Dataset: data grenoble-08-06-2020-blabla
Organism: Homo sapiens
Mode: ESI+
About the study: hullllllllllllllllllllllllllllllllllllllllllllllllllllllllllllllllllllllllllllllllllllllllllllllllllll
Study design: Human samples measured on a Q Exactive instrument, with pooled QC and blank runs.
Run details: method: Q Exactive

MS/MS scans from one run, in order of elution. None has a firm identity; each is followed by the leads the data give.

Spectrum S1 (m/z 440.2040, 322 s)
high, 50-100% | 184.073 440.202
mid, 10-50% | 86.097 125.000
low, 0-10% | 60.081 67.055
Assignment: Formula candidates: C23H31NNaO6+ (93% of fragment height). Low-mass fragments fit 86.097 C5H12N+, 60.081 C3H10N+.

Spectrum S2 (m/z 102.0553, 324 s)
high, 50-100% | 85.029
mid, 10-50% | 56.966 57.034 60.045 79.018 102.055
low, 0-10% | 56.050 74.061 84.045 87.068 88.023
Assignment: Likely formula C4H7NO2 ([M+H]+, ion C4H8NO2+).
Candidates for C4H7NO2 [M+H]+, with the chance of each: Acetoacetamide, CC(=O)CC(N)=O: 27%; none of these: 73%

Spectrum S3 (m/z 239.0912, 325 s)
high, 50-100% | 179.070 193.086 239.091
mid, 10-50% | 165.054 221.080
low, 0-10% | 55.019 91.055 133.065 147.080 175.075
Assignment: Fragments: 221.080 C12H13O4+, 193.086 C11H13O3+, 179.070 C10H11O3+, 165.054 C9H9O3+, 147.080 C10H11O+, 133.065 C9H9O+. Likely formula C12H14O5 ([M+H]+, ion C12H15O5+).
Candidates for C12H14O5 [M+H]+, with the chance of each: 3-carboxy-4-methyl-5-propylene-2-furanpropanoic acid, CC=Cc1oc(CCC(=O)O)c(C(=O)O)c1C: 40%; 3,4-dimethyl-5-carboxyethyl-2-furanacrylic acid, Cc1c(C=CC(=O)O)oc(CCC(=O)O)c1C: 5%; none of these: 55%

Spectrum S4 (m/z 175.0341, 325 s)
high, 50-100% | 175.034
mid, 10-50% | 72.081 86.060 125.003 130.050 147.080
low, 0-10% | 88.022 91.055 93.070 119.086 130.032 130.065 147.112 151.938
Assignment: Unknown.

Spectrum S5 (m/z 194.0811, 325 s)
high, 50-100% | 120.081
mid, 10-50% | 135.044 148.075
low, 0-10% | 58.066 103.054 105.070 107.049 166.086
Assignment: Tentatively Phenylacetylglycine, O=C(O)CNC(=O)Cc1ccccc1 (C10H11NO3, [M+H]+).
Candidates for C10H11NO3 [M+H]+, with the chance of each: Phenylacetylglycine, O=C(O)CNC(=O)Cc1ccccc1: 62%; N-Formyl-phenylalanine, O=CNC(Cc1ccccc1)C(=O)O: 8%; none of these: 30%

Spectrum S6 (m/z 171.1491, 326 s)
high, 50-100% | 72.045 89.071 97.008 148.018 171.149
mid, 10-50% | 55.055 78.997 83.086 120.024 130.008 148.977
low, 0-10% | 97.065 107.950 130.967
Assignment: Likely formula C9H18N2O ([M+H]+, ion C9H19N2O+).

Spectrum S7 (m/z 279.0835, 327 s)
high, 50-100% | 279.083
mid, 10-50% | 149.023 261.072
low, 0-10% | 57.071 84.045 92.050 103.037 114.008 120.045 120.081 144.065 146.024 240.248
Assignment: Low-mass fragments fit 120.081 C8H10N+, 84.045 C4H6NO+, 57.071 C4H9+. Often a marker: 84.045 (glutamate or glutamine fragment); isomers are possible.

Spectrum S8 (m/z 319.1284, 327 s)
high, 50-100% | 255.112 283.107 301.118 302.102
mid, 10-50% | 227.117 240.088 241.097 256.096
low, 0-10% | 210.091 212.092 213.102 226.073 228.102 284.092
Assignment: The ion is C16H19N2O5+.
